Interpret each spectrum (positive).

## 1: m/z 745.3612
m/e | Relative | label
745.362 | 999 | C34H58NaO16+ precursor
727.351 | 24 | C34H56NaO15+ (H2O lost)
695.323 | 74 | 
501.229 | 83 | 
485.199 | 92 | C21H34NaO11+
283.152 | 30 | C13H24NaO5+
267.161 | 16 | 
243.084 | 18 | C9H16NaO6+
187.149 | 16 | C14H19+
163.112 | 19 | C11H15O+
149.096 | 16 | C10H13O+
145.102 | 21 | C11H13+
133.101 | 18 | C10H13+
131.086 | 18 | C10H11+
127.039 | 18 | C6H7O3+
121.102 | 25 | C9H13+
121.029 | 16 | C7H5O2+
119.086 | 22 | C9H11+
107.086 | 16 | C8H11+
107.050 | 21 | C7H7O+
105.070 | 21 | C8H9+
97.029 | 43 | C5H5O2+
95.086 | 17 | C7H11+
93.071 | 29 | C7H9+
91.055 | 26 | C7H7+
91.040 | 16 | C3H7O3+
85.029 | 43 | C4H5O2+
83.086 | 15 | C6H11+
81.070 | 30 | C6H9+
81.034 | 55 | C5H5O+
79.055 | 29 | C6H7+
73.029 | 37 | C3H5O2+
69.034 | 30 | C4H5O+
67.055 | 35 | C5H7+
61.029 | 46 | C2H5O2+
57.034 | 15 | C3H5O+
What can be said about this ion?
Ion formula probably C34H58NaO16+. Confidence 0.56. Collision energy 27.5.

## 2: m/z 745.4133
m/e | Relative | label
745.412 | 999 | C39H62NaO12+ precursor
519.293 | 80 | C27H44NaO8+
467.188 | 37 | C21H32NaO10+
335.259 | 9 | C21H35O3+
249.110 | 109 | C12H18NaO4+
243.084 | 18 | C9H16NaO6+
227.128 | 11 | C12H19O4+
184.074 | 15 | C9H12O4+•
163.111 | 18 | C11H15O+
135.117 | 23 | C10H15+
133.102 | 13 | C10H13+
127.039 | 11 | C6H7O3+
121.101 | 20 | C9H13+
119.086 | 14 | C9H11+
117.070 | 11 | C9H9+
109.102 | 16 | C8H13+
107.086 | 32 | C8H11+
105.070 | 55 | C8H9+
101.024 | 16 | C4H5O3+
97.029 | 53 | C5H5O2+
95.086 | 41 | C7H11+
93.070 | 44 | C7H9+
91.055 | 28 | C7H7+
91.039 | 34 | C3H7O3+
87.045 | 8 | C4H7O2+
85.029 | 51 | C4H5O2+
81.070 | 52 | C6H9+
81.034 | 12 | C5H5O+
79.055 | 43 | C6H7+
73.029 | 37 | C3H5O2+
69.071 | 12 | C5H9+
69.034 | 31 | C4H5O+
67.055 | 56 | C5H7+
61.029 | 47 | C2H5O2+
57.034 | 20 | C3H5O+
55.055 | 19 | C4H7+
Identity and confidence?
Likely formula C39H62O12 ([M+Na]+, ion C39H62NaO12+). Confidence 0.77. Collision energy 27.5.

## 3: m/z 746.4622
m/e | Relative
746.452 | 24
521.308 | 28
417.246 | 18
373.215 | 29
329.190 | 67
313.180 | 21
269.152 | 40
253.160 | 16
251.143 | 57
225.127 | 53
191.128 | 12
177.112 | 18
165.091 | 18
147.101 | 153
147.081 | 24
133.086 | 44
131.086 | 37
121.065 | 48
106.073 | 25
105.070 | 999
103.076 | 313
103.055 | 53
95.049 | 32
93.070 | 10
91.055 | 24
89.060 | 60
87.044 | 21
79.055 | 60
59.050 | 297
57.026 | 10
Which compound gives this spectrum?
Low-mass fragments fit 147.101 C7H15O3+, 105.070 C8H9+, 103.076 C5H11O2+, 103.055 C8H7+, 89.060 C4H9O2+, 79.055 C6H7+. No confident formula. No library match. Collision energy 27.5.

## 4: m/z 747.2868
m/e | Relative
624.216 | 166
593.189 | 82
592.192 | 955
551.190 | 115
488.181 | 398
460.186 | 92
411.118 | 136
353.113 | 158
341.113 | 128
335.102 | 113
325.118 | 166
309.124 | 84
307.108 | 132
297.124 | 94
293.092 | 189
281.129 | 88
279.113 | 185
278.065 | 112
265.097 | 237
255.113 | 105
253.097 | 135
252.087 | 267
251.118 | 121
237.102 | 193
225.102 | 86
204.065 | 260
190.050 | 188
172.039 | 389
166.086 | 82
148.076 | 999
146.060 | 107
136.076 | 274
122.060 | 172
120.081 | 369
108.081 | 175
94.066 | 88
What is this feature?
Low-mass fragments fit 136.076 C8H10NO+, 122.060 C7H8NO+, 120.081 C8H10N+, 108.081 C7H10N+, 94.066 C6H8N+. Candidate ion formulas, none certain: C38H43N4O12+, score 0.09. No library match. Collision energy 27.5.

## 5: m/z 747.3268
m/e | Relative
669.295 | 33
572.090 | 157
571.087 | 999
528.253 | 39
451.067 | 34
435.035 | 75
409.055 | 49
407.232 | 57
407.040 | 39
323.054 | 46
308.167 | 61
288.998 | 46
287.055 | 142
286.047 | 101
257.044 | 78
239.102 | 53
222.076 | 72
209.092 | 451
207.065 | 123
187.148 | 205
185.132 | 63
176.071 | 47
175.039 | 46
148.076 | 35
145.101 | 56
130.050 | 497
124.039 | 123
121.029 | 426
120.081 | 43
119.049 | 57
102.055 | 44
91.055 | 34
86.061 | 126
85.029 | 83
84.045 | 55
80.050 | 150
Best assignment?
Low-mass fragments fit 145.101 C11H13+, 130.050 C5H8NO3+, 124.039 C6H6NO2+, 86.061 C4H8NO+, 85.029 C4H5O2+, 84.045 C4H6NO+, 80.050 C5H6N+. No confident formula. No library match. Collision energy 27.5.

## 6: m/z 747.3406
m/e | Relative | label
747.341 | 999 | C33H56NaO17+ precursor
659.286 | 7 | 
633.271 | 19 | 
619.259 | 16 | 
585.286 | 145 | 
585.198 | 11 | 
571.086 | 18 | 
497.238 | 7 | C25H37O10+
493.151 | 10 | 
471.218 | 50 | 
457.202 | 53 | 
423.236 | 26 | C21H36NaO7+
421.132 | 19 | C15H26NaO12+
365.105 | 32 | C12H22NaO11+
349.198 | 14 | C18H30NaO5+
347.095 | 17 | C12H20NaO10+
297.185 | 8 | C20H25O2+
259.078 | 23 | C9H16NaO7+
207.065 | 69 | C11H11O4+
203.053 | 17 | C6H12NaO6+
187.148 | 9 | C14H19+
185.042 | 8 | C6H10NaO5+
175.039 | 32 | C10H7O3+
154.050 | 7 | 
147.044 | 26 | C9H7O2+
137.059 | 7 | C8H9O2+
137.023 | 7 | C7H5O3+
124.040 | 21 | 
121.029 | 9 | C7H5O2+
119.049 | 26 | C8H7O+
105.070 | 7 | C8H9+
93.071 | 7 | C7H9+
91.055 | 15 | C7H7+
85.029 | 9 | C4H5O2+
81.034 | 12 | C5H5O+
69.034 | 11 | C4H5O+
Annotation?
Ion formula probably C33H56NaO17+. Confidence 0.84. Collision energy 27.5.

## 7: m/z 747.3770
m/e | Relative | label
747.377 | 999 | C34H60NaO16+ precursor
729.366 | 16 | C34H58NaO15+ (H2O lost)
703.353 | 25 | 
592.192 | 50 | 
501.230 | 141 | C22H38NaO11+
487.215 | 69 | C21H36NaO11+
469.206 | 32 | C21H34NaO10+
443.188 | 61 | C19H32NaO10+
283.152 | 36 | C13H24NaO5+
269.137 | 17 | C12H22NaO5+
243.084 | 28 | C9H16NaO6+
193.123 | 26 | C12H17O2+
149.096 | 28 | C10H13O+
147.117 | 16 | C11H15+
133.102 | 15 | C10H13+
131.086 | 18 | C10H11+
121.102 | 32 | C9H13+
119.086 | 16 | C9H11+
105.071 | 19 | C8H9+
97.029 | 35 | C5H5O2+
95.086 | 18 | C7H11+
95.050 | 23 | C6H7O+
93.070 | 28 | C7H9+
91.055 | 31 | C7H7+
91.039 | 20 | C3H7O3+
85.029 | 54 | C4H5O2+
81.071 | 29 | C6H9+
81.034 | 52 | C5H5O+
79.055 | 35 | C6H7+
73.029 | 29 | C3H5O2+
71.050 | 15 | C4H7O+
69.071 | 16 | C5H9+
69.034 | 22 | C4H5O+
67.055 | 24 | C5H7+
61.029 | 48 | C2H5O2+
57.034 | 22 | C3H5O+
Best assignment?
Likely formula C34H60O16 ([M+Na]+, ion C34H60NaO16+). Confidence 0.77. Collision energy 27.5.

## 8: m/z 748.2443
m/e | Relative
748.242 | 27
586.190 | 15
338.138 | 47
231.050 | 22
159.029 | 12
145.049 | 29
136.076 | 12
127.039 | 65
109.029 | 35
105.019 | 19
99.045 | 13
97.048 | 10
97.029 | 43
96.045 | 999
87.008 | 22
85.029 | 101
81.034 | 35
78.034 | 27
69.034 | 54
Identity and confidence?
Candidate ion formulas, none certain: C35H42NO17+, score 0.81. Under C35H42NO17+: fragment formulas: 338.138 C20H20NO4+, 127.039 C6H7O3+, 97.029 C5H5O2+, 85.029 C4H5O2+, 69.034 C4H5O+. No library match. Collision energy 27.5.

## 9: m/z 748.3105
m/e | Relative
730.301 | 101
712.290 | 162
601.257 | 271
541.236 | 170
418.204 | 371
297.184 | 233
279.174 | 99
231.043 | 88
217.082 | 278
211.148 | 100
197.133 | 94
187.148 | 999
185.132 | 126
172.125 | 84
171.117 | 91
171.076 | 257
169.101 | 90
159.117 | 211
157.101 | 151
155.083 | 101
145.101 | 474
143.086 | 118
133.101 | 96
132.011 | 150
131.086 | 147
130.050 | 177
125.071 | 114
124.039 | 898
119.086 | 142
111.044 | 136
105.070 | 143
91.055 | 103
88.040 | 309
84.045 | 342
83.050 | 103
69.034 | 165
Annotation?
Neutral losses: H2O to 730.301, 2 H2O to 712.290. Low-mass fragments fit 171.117 C13H15+, 171.076 C7H11N2O3+, 169.101 C13H13+, 159.117 C12H15+, 157.101 C12H13+, 145.101 C11H13+, 143.086 C11H11+, 133.101 C10H13+, 131.086 C10H11+, 130.050 C5H8NO3+, 125.071 C6H9N2O+, 124.039 C6H6NO2+, 119.086 C9H11+, 111.044 C6H7O2+, 105.070 C8H9+, 91.055 C7H7+, 88.040 C3H6NO2+, 84.045 C4H6NO+, 83.050 C5H7O+. No confident formula. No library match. Collision energy 27.5.

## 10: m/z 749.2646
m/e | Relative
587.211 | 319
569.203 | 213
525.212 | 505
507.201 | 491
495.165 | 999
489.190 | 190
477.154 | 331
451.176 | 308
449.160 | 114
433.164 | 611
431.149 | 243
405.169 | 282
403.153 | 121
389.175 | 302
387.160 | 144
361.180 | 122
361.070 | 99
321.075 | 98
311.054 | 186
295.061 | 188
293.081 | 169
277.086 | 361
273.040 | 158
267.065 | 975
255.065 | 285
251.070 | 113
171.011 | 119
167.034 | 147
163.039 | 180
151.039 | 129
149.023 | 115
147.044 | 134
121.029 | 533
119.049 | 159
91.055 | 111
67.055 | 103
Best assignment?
Neutral losses: C6H10O5 to 587.211, C6H12O6 to 569.203. Candidate ion formulas, none certain: C36H45O17+, score 0.88. Top candidate: [M+H]+ of C36H44O17. Under C36H45O17+: fragment formulas: 587.211 C30H35O12+, 569.203 C30H33O11+, 525.212 C29H33O9+, 507.201 C29H31O8+, 495.165 C27H27O9+, 489.190 C29H29O7+, 477.154 C27H25O8+, 451.176 C26H27O7+, 449.160 C26H25O7+, 433.164 C26H25O6+, 431.149 C26H23O6+, 405.169 C25H25O5+, 403.153 C25H23O5+, 389.175 C25H25O4+, 387.160 C25H23O4+, 361.180 C24H25O3+, 361.070 C21H13O6+, 321.075 C19H13O5+, 295.061 C17H11O5+, 293.081 C18H13O4+, 277.086 C18H13O3+, 273.040 C14H9O6+, 267.065 C16H11O4+, 255.065 C15H11O4+, 251.070 C16H11O3+, 167.034 C8H7O4+, 163.039 C9H7O3+, 151.039 C8H7O3+, 149.023 C8H5O3+, 147.044 C9H7O2+, 121.029 C7H5O2+, 119.049 C8H7O+, 91.055 C7H7+, 67.055 C5H7+. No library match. Collision energy 27.5.

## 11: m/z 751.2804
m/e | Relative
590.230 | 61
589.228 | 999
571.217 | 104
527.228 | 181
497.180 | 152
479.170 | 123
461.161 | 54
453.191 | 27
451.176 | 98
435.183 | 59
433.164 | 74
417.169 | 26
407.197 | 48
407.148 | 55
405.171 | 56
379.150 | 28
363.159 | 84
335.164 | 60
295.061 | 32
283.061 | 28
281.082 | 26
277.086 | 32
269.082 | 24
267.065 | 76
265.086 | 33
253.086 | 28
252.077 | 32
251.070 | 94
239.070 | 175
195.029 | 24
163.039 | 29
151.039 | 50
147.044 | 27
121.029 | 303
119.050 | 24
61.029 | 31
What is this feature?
Neutral losses: C6H10O5 to 589.228, C6H12O6 to 571.217. No confident formula. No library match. Collision energy 27.5.

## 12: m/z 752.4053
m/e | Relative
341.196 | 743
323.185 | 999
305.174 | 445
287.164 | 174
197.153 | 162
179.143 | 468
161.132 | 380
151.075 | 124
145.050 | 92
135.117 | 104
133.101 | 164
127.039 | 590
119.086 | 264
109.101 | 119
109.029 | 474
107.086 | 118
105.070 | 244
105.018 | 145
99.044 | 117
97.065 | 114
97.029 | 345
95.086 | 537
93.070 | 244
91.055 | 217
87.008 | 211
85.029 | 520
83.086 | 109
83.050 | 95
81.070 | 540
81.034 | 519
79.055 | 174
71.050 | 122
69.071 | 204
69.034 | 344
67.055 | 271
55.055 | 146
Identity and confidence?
Low-mass fragments fit 161.132 C12H17+, 145.050 C6H9O4+, 135.117 C10H15+, 133.101 C10H13+, 127.039 C6H7O3+, 119.086 C9H11+, 109.101 C8H13+, 109.029 C6H5O2+, 107.086 C8H11+, 105.070 C8H9+, 105.018 C3H5O4+, 99.044 C5H7O2+, 97.065 C6H9O+, 97.029 C5H5O2+, 95.086 C7H11+, 93.070 C7H9+, 91.055 C7H7+, 87.008 C3H3O3+, 85.029 C4H5O2+, 83.086 C6H11+, 83.050 C5H7O+, 81.070 C6H9+, 81.034 C5H5O+, 79.055 C6H7+. No confident formula. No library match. Collision energy 27.5.

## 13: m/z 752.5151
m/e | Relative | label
752.509 | 93 | C38H74NO13+ precursor
735.494 | 51 | 
623.482 | 42 | 
559.363 | 43 | 
332.313 | 42 | 
321.243 | 96 | C20H33O3+ from *CCOCCOCCOc1ccc(C(C)(C)CC(C)(C)C)cc1
277.216 | 339 | C18H29O2+ from *CCOCCOc1ccc(C(C)(C)CC(C)(C)C)cc1
253.227 | 39 | 
233.190 | 196 | C16H25O+ from *CCOc1ccc(C(C)(C)CC(C)(C)C)cc1
228.220 | 38 | 
209.118 | 39 | 
197.058 | 37 | 
191.108 | 40 | C12H15O2+
177.113 | 255 | C8H17O4+ from *CCOCCOCCOCCO
177.055 | 173 | C10H9O3+
175.098 | 79 | C8H15O4+
165.091 | 56 | C10H13O2+
150.068 | 46 | 
149.096 | 66 | C10H13O+
147.081 | 108 | C10H11O+
147.067 | 37 | 
145.029 | 114 | C9H5O2+
133.086 | 743 | C6H13O3+ from *CCOCCOCCO
131.070 | 122 | C6H11O3+
121.065 | 203 | C8H9O+
119.086 | 83 | C9H11+
117.034 | 64 | C8H5O+
116.059 | 36 | 
105.070 | 58 | C8H9+
91.055 | 70 | C7H7+
89.060 | 999 | C4H9O2+ from *CCOCCO
87.045 | 256 | C4H7O2+
85.063 | 37 | 
57.071 | 636 | C4H9+ from *C(C)(C)C
What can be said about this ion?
[M+NH4]+ of C38H70O13, probably CC(C)(C)CC(C)(C)c1ccc(OCCOCCOCCOCCOCCOCCOCCOCCOCCOCCOCCOCCO)cc1. Likely class: Benzene and substituted derivatives. Confidence 0.73. Collision energy 27.5.
Candidates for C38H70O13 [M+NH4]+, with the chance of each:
CC(C)(C)CC(C)(C)c1ccc(OCCOCCOCCOCCOCCOCCOCCOCCOCCOCCOCCOCCO)cc1 (0.73)
CCCCCCCCc1ccc(OCCOCCOCCOCCOCCOCCOCCOCCOCCOCCOCCOCCO)cc1 (0.04)
not listed (0.23)

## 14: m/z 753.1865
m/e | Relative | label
753.188 | 20 | C33H37O20+ precursor
549.123 | 120 | C25H25O14+
505.134 | 108 | C24H25O12+
302.074 | 36 | 
301.070 | 999 | C16H13O6+
287.051 | 11 | 
286.047 | 254 | C15H10O6+•
258.052 | 73 | 
257.045 | 12 | 
230.057 | 23 | 
229.050 | 13 | 
202.062 | 18 | 
201.054 | 11 | 
Best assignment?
Likely formula C33H36O20 ([M+H]+, ion C33H37O20+). Confidence 0.80. Collision energy 27.5.

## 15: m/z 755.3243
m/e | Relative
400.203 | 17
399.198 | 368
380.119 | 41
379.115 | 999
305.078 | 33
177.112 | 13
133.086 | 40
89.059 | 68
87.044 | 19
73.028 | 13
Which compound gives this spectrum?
Candidate ion formulas, none certain: C38H52NaO14+, score 0.32; C35H51N2O16+, score 0.11. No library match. Collision energy 27.5.

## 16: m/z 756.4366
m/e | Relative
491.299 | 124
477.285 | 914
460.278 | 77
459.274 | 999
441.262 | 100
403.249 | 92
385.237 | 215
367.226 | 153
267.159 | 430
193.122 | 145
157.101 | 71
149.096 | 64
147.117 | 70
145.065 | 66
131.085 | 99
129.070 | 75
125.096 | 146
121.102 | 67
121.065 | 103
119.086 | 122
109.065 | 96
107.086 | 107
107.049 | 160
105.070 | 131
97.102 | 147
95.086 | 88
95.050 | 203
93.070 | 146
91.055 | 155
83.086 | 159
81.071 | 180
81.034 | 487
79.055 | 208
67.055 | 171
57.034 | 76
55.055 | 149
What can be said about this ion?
Low-mass fragments fit 157.101 C12H13+, 149.096 C10H13O+, 147.117 C11H15+, 131.085 C10H11+, 129.070 C10H9+, 125.096 C8H13O+, 121.102 C9H13+, 121.065 C8H9O+, 119.086 C9H11+, 109.065 C7H9O+, 107.086 C8H11+, 107.049 C7H7O+, 105.070 C8H9+, 97.102 C7H13+, 95.086 C7H11+, 95.050 C6H7O+, 93.070 C7H9+, 91.055 C7H7+, 83.086 C6H11+, 81.071 C6H9+, 81.034 C5H5O+, 79.055 C6H7+. No confident formula. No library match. Collision energy 27.5.

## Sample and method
Organism listed for the study: Scutellaria barbata
Mass spectrometer: Q Exactive
Dataset: Reference metabolome of Scutellaria barbata, several tissues, redundant spectra removed
